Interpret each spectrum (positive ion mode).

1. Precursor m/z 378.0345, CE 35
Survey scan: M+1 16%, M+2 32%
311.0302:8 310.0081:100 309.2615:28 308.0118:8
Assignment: Likely inorganic or metal-containing ion. This scan alone may not settle the call. Elutes at 8.2 min.

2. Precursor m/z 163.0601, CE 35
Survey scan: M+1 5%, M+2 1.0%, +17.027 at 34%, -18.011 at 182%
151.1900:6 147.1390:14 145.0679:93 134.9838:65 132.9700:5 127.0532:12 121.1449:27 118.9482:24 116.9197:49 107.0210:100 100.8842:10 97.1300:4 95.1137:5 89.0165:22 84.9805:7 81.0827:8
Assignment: Best ion formula, uncertain: C6H11O5+. This ion alone may not settle the call. Much of the strong signal is not assigned to this ion. Elutes at 8.0 min.

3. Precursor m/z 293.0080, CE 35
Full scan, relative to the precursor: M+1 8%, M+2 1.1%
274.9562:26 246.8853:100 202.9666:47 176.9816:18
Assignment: Likely inorganic or metal-containing ion. Elutes at 8.1 min.

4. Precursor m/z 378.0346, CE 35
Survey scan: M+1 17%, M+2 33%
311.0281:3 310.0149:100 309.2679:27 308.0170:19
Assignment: Likely inorganic or metal-containing ion. This scan alone may not settle the call. Elutes at 8.1 min.

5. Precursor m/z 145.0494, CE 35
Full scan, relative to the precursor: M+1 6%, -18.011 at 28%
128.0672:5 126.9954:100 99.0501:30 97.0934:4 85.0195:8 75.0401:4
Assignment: Best ion formula, uncertain: C6H9O4+. This scan alone may not settle the call. Much of the strong signal is not assigned to this ion. Elutes at 8.1 min.

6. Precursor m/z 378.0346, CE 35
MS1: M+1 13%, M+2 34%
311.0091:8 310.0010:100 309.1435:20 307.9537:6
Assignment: Likely inorganic or metal-containing ion. This scan alone may not settle the call. Elutes at 8.3 min.

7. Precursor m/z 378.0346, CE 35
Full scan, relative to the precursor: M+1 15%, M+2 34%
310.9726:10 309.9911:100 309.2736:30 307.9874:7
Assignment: Likely inorganic or metal-containing ion. This scan alone may not settle the call. Elutes at 8.3 min.

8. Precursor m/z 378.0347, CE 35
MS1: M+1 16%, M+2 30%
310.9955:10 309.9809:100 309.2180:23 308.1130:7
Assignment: Likely inorganic or metal-containing ion. This scan alone may not settle the call. Elutes at 8.0 min.

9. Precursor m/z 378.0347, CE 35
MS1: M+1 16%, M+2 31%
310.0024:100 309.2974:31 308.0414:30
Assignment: Likely inorganic or metal-containing ion. This scan alone may not settle the call. Elutes at 8.3 min.

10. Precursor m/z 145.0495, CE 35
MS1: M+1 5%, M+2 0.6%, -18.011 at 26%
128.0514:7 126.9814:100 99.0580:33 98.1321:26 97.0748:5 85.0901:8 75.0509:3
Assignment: Best ion formula, uncertain: C6H9O4+. Much of the strong signal is not assigned to this ion. Elutes at 8.3 min.

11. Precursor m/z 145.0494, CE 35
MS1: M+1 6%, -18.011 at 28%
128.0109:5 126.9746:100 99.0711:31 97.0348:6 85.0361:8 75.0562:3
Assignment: Ion formula C6H9O4+; adduct and structure open. This scan alone may not settle the call. Much of the strong signal is not assigned to this ion. Elutes at 8.2 min.

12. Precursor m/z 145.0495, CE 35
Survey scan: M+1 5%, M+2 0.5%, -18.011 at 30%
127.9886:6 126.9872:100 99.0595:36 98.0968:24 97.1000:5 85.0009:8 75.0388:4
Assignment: Best ion formula, uncertain: C6H9O4+. Much of the strong signal is not assigned to this ion. Elutes at 8.1 min.

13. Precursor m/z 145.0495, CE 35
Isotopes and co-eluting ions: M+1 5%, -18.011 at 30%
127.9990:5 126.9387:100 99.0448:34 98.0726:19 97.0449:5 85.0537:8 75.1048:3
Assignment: Best ion formula, uncertain: C6H9O4+. Much of the strong signal is not assigned to this ion. Elutes at 8.0 min.

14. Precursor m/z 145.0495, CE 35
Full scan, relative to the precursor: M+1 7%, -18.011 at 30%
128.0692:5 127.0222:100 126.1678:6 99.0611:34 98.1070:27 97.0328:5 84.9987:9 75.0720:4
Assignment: Ion formula C6H9O4+; adduct and structure open. This scan alone may not settle the call. Much of the strong signal is not assigned to this ion. Elutes at 8.2 min.

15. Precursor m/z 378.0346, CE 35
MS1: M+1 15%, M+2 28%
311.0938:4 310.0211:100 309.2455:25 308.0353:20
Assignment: Likely inorganic or metal-containing ion. This scan alone may not settle the call. Elutes at 8.2 min.

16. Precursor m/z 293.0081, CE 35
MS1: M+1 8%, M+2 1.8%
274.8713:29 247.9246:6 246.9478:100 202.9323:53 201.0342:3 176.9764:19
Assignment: Likely inorganic or metal-containing ion. Elutes at 8.0 min.

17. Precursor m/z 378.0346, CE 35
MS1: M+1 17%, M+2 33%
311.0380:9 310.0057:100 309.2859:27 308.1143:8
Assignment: Likely inorganic or metal-containing ion. This scan alone may not settle the call. Elutes at 8.1 min.

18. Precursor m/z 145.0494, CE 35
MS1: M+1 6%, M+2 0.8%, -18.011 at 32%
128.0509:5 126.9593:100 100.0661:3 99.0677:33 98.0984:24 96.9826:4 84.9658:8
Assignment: Ion formula C6H9O4+; adduct and structure open. This scan alone may not settle the call. Much of the strong signal is not assigned to this ion. Elutes at 8.2 min.

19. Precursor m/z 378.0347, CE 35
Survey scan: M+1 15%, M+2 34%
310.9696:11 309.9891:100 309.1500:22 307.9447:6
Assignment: Likely inorganic or metal-containing ion. Elutes at 8.2 min.

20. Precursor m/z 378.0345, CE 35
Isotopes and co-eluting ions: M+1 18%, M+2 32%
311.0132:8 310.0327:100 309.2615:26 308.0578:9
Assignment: Likely inorganic or metal-containing ion. This scan alone may not settle the call. Elutes at 8.1 min.

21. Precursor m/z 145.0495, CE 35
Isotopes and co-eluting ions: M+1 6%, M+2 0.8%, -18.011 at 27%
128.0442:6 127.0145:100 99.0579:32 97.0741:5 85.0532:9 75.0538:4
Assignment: Best ion formula, uncertain: C6H9O4+. This scan alone may not settle the call. Much of the strong signal is not assigned to this ion. Elutes at 8.1 min.

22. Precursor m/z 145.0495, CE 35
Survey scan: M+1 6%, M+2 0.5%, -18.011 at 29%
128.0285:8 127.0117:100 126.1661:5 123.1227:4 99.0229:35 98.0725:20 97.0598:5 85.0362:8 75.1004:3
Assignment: Best ion formula, uncertain: C6H9O4+. This scan alone may not settle the call. Much of the strong signal is not assigned to this ion. Elutes at 8.0 min.

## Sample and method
Listed for the study as a whole: Jatropha curcas, blank sample
Instrument: LTQ-Orbitrap XL (Thermo Fisher Scientific)
Sample metadata: dev stage: stage 2; isolate: KDRI2022_SE15_JC0002; organism: Jatropha curcas; tissue: fruit
Title: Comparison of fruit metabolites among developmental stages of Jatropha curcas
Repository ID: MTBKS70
